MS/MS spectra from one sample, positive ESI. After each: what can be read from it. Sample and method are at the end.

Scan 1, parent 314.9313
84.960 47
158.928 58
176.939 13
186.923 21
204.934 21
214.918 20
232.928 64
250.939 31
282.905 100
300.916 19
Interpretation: Likely inorganic or metal-containing ion. Estimated probability 0.80. It comes off at 11.5 min. CE 40.

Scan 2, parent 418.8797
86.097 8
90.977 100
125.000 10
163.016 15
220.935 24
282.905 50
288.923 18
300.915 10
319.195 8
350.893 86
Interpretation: Likely inorganic or metal-containing ion. Estimated probability 0.80. It comes off at 11.5 min. CE 40.

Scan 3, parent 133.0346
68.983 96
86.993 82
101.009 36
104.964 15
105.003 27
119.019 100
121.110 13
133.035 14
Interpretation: Likely magnesium adduct ion: MgC3H9O4+. Estimated probability 0.97. It comes off at 11.5 min. CE 40.

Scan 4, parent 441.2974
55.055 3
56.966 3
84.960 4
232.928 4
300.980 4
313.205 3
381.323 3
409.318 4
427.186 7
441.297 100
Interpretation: By mass alone: 55.055 C4H7+. It comes off at 11.5 min. CE 40.

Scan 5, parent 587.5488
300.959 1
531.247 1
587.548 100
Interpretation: Ion formula C36H72N2NaO2+; adduct and structure open. This ion alone may not settle the call. It comes off at 11.5 min. CE 40.

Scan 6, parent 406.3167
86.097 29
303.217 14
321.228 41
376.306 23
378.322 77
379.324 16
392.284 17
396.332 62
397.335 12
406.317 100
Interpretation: Mass differences fit CO to 378.322, CH2O to 376.306. By mass alone: 86.097 C5H12N+. It comes off at 11.5 min. CE 40.

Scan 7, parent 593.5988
86.097 13 C5H12N+
158.928 8
232.928 15
250.939 6
309.327 30 C20H41N2+
310.310 100 C20H40NO+
319.194 6
327.337 22 C20H43N2O+
478.330 6
593.597 15 C38H77N2O2+ precursor
Interpretation: [M+H]+ of C38H76N2O2; a weak lead is CCCCCCCCCCCCCCCCCC(=O)NCCNC(=O)CCCCCCCCCCCCCCCCC or something close to it. Likely class: Fatty Acyls. Estimated probability 0.54. It comes off at 11.5 min. CE 40.
Structure candidates for C38H76N2O2 [M+H]+, most likely first: CCCCCCCCCCCCCCCCCC(=O)NCCNC(=O)CCCCCCCCCCCCCCCCC 0.54; CC(C)CCCCCCCCCCCCCCC(=O)NCCNC(=O)CCCCCCCCCCCCCCC(C)C 0.08; none of these 0.38

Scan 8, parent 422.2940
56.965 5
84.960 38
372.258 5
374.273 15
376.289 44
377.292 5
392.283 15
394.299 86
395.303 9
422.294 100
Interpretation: Mass differences fit CO to 394.299, CH2O to 392.283, CH2O2 to 376.289. It comes off at 11.5 min. CE 40.

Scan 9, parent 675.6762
55.055 12 C4H7+
57.071 14 C4H9+
69.071 20 C5H9+
81.070 10 C6H9+
83.086 17 C6H11+
95.086 11 C7H11+
97.102 14 C7H13+
300.961 13
321.315 19 C22H41O+
338.342 100 C22H44NO+
Interpretation: Ion formula probably C44H87N2O2+. Estimated probability 0.81. It comes off at 11.5 min. CE 40.

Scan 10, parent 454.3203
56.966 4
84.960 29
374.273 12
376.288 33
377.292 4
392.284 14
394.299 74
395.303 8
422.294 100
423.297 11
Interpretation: Mass differences fit C2H4O2 to 394.299. Tentative formulas, best first: C22H48NO6S+ (score 0.18, explains 73%). It comes off at 11.6 min. CE 40.

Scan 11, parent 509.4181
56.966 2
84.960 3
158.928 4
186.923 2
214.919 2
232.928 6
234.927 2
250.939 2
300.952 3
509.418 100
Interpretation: Not annotated. It comes off at 11.6 min. CE 40.

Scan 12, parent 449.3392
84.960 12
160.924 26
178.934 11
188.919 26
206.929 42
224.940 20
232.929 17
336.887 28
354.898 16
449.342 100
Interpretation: Unknown. It comes off at 11.6 min. CE 40.

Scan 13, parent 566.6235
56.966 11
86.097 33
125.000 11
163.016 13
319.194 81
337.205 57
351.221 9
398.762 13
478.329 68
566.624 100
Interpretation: By mass alone: 86.097 C5H12N+. It comes off at 11.6 min. CE 40.

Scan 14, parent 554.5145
60.045 17 C2H6NO+
67.055 12 C5H7+
81.070 14 C6H9+
84.960 13
158.928 17
232.928 22
282.279 17
526.261 15
536.503 100 C34H66NO3+
554.516 13 C34H68NO4+ precursor
Interpretation: Likely formula C34H67NO4 ([M+H]+, ion C34H68NO4+). Estimated probability 0.72. It comes off at 11.6 min. CE 40.

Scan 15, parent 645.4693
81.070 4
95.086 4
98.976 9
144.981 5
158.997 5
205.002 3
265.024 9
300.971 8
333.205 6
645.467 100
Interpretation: By mass alone: 95.086 C7H11+, 81.070 C6H9+. It comes off at 11.6 min. CE 40.

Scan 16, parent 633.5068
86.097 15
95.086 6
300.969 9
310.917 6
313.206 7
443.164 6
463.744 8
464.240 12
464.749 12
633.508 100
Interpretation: By mass alone: 95.086 C7H11+, 86.097 C5H12N+. The spectrum may be mixed. It comes off at 11.6 min. CE 40.

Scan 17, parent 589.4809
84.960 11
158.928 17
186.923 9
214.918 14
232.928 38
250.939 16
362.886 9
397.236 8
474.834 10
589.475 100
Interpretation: Unknown. The spectrum may be mixed. It comes off at 11.6 min. CE 40.

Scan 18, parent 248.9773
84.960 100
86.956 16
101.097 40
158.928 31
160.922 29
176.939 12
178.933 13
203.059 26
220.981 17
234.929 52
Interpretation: Likely inorganic or metal-containing ion. Estimated probability 0.80. The spectrum may be mixed. It comes off at 11.6 min. CE 40.

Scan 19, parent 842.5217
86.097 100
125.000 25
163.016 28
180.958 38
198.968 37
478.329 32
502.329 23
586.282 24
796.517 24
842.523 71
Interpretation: Mass differences fit CH2O2 to 796.517. By mass alone: 86.097 C5H12N+. It comes off at 11.6 min. CE 40.

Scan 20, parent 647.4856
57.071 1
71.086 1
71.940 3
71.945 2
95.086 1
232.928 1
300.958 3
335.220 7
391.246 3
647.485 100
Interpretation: By mass alone: 95.086 C7H11+, 71.086 C5H11+, 57.071 C4H9+. It comes off at 11.6 min. CE 40.

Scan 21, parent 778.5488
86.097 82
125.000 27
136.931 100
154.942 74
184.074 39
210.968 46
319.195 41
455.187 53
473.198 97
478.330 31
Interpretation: By mass alone: 86.097 C5H12N+. The spectrum may be mixed. It comes off at 11.6 min. CE 40.

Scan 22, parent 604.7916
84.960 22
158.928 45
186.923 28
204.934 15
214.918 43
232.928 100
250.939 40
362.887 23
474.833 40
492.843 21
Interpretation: Likely inorganic or metal-containing ion. Estimated probability 0.80. It comes off at 11.6 min. CE 40.

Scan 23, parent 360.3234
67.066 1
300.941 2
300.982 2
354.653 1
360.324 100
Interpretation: Ion formula C22H43NNaO+; adduct and structure open. This ion alone may not settle the call. It comes off at 11.6 min. CE 40.

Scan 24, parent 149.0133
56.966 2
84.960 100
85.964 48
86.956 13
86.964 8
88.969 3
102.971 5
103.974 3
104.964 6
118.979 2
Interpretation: Likely inorganic or metal-containing ion. Estimated probability 0.80. It comes off at 11.6 min. CE 40.

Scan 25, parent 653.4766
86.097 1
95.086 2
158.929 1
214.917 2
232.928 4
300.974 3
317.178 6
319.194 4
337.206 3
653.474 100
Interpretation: By mass alone: 95.086 C7H11+, 86.097 C5H12N+. The spectrum may be mixed. It comes off at 11.6 min. CE 40.

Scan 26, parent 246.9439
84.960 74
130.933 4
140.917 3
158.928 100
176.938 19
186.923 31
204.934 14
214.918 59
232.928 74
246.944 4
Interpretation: Likely inorganic or metal-containing ion. Estimated probability 0.80. It comes off at 11.6 min. CE 40.

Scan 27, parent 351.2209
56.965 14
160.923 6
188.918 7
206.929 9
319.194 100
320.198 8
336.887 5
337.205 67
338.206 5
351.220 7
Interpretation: No confident match or formula. It comes off at 11.6 min. CE 40.

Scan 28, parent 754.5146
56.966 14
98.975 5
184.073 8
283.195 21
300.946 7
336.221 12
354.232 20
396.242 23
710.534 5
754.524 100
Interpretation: Tentative formulas, best first: C38H78NO9P2+ (score 0.15, explains 82%). It comes off at 11.6 min. CE 40.

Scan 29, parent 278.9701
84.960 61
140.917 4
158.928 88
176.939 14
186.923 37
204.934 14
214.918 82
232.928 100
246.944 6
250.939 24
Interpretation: Likely inorganic or metal-containing ion. Estimated probability 0.80. It comes off at 11.6 min. CE 40.

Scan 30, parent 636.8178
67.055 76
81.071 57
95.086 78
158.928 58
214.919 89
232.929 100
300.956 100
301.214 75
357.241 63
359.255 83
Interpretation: By mass alone: 95.086 C7H11+, 81.071 C6H9+, 67.055 C5H7+. The spectrum may be mixed. It comes off at 11.6 min. CE 40.

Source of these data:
Organism or sample type: Triticum aestivum
MS platform: Thermo Q Exactive HF-X Orbitrap
Extract: 80% methanol
Material: grain
Strain: Zhengmai 7698
Method: positive polarity, C18
Sample: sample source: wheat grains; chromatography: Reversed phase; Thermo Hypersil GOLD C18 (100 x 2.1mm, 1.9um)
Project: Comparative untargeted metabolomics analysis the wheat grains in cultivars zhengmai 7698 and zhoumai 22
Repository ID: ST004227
